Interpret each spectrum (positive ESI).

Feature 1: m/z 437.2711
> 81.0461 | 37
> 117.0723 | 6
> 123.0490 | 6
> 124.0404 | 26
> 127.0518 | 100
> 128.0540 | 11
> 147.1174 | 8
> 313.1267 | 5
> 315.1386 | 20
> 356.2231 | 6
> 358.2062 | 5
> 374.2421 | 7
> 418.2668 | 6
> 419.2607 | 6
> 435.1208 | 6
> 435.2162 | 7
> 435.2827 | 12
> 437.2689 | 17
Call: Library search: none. No confident formula. Small ions: 147.1174 C11H15+, 124.0404 C6H6NO2+. tR 4.2 min.

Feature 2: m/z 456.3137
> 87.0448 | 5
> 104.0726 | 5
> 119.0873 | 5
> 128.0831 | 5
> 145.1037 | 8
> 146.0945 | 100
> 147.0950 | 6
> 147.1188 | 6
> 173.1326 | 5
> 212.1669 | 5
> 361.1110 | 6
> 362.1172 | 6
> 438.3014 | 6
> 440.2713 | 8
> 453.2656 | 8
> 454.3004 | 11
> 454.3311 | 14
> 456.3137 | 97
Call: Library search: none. Candidate ion formulas, none certain: C25H46NO4S+ 0.31. Small ions: 173.1326 C13H17+. tR 4.1 min.

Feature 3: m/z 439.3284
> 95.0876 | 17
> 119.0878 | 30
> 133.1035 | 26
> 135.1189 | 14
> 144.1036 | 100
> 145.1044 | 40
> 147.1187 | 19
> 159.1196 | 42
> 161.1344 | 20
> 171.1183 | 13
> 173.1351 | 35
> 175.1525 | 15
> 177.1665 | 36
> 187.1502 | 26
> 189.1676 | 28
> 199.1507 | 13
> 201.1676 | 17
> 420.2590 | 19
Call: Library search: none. No confident formula. Small ions: 171.1183 C13H15+. tR 5.0 min.

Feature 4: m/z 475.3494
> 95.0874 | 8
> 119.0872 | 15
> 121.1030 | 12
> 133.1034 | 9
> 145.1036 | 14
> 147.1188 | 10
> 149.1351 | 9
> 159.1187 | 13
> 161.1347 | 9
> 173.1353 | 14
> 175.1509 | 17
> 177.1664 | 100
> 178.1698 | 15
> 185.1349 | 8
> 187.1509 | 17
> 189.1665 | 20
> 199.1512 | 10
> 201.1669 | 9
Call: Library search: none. No confident formula. tR 5.1 min.

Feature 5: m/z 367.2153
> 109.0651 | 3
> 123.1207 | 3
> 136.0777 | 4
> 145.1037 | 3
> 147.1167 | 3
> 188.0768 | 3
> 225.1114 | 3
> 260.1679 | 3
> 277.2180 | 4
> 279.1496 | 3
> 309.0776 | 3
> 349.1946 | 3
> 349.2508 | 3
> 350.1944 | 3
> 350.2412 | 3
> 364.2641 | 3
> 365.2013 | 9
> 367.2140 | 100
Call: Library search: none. No confident formula. Small ions: 147.1167 C11H15+. tR 4.2 min.

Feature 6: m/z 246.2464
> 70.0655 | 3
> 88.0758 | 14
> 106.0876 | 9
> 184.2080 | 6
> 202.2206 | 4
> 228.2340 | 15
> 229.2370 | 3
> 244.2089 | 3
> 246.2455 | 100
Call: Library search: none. No confident formula. tR 4.6 min.

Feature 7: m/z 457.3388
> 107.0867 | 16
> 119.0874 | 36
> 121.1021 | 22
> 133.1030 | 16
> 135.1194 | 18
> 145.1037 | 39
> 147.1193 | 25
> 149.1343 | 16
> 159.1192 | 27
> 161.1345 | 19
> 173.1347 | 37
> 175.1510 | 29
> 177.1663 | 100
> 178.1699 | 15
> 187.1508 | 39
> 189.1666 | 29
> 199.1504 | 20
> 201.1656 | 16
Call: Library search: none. No confident formula. Small ions: 121.1021 C9H13+, 107.0867 C8H11+. tR 5.1 min.

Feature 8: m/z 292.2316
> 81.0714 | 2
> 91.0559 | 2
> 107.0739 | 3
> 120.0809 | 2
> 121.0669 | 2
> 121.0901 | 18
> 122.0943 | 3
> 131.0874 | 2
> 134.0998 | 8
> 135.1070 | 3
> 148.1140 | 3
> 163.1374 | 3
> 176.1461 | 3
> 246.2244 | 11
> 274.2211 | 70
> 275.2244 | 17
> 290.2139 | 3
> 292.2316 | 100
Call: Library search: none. Candidate ion formulas, none certain: C15H34NO2S+ 0.47. Neutral losses: H2O to 274.2211. tR 4.3 min.

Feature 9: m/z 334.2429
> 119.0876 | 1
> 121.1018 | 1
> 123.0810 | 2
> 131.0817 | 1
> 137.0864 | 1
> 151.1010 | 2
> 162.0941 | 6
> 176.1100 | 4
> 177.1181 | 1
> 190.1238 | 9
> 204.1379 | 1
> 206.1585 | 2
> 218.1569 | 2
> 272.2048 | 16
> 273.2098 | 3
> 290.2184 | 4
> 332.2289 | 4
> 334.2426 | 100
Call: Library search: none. No confident formula. Small ions: 121.1018 C9H13+. tR 4.3 min.

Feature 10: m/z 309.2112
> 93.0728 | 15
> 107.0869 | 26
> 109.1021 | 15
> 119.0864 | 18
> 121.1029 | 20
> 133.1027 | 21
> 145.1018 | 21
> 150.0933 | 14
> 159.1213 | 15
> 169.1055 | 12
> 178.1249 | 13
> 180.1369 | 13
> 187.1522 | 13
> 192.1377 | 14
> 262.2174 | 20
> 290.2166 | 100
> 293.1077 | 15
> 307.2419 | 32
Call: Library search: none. No confident formula. Small ions: 145.1018 C11H13+, 119.0864 C9H11+, 109.1021 C8H13+. tR 4.3 min.

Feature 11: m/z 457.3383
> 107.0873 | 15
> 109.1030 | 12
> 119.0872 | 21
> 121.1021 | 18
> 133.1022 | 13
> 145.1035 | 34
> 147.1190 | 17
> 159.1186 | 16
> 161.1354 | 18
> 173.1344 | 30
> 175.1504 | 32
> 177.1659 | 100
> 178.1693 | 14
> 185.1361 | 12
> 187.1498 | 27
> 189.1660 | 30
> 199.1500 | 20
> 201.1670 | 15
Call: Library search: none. No confident formula. Small ions: 133.1022 C10H13+, 121.1021 C9H13+. tR 5.0 min.

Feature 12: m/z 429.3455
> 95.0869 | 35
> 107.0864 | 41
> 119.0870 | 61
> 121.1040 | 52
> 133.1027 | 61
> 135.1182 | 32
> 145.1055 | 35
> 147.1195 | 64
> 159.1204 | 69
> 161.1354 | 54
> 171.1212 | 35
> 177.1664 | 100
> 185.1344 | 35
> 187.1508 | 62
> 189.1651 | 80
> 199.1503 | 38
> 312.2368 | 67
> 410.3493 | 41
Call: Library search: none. No confident formula. Small ions: 107.0864 C8H11+. tR 5.1 min.

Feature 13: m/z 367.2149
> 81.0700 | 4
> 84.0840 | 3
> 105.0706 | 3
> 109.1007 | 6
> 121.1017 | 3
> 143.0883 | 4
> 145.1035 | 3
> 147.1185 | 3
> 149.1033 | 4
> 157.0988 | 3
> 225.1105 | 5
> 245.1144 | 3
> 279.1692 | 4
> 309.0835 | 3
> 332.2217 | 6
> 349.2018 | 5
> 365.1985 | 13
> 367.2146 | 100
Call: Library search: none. No confident formula. Small ions: 121.1017 C9H13+, 105.0706 C8H9+, 81.0700 C6H9+. tR 4.3 min.

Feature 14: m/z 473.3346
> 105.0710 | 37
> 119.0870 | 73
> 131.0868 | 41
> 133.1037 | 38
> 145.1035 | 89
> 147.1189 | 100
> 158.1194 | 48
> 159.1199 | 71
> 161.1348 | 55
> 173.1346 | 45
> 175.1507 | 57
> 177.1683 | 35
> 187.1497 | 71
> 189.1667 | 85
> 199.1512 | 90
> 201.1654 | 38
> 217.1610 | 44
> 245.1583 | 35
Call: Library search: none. No confident formula. Small ions: 131.0868 C10H11+, 105.0710 C8H9+. tR 4.7 min.

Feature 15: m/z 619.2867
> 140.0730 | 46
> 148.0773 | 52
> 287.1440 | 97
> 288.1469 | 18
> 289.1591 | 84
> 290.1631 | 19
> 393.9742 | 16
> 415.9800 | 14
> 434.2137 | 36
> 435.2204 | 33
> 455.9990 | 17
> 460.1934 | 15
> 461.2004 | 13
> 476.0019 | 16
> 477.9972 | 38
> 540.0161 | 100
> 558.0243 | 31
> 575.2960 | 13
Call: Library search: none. No confident formula. Neutral losses: CO2 to 575.2960. tR 4.4 min.

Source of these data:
Sample origin: Ceratotherium simum simum
Mass spectrometer: maXis
Preparation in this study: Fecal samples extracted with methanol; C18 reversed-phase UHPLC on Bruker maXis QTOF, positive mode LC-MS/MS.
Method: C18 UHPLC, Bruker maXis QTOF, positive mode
Material: feces
Extract: methanol
Title: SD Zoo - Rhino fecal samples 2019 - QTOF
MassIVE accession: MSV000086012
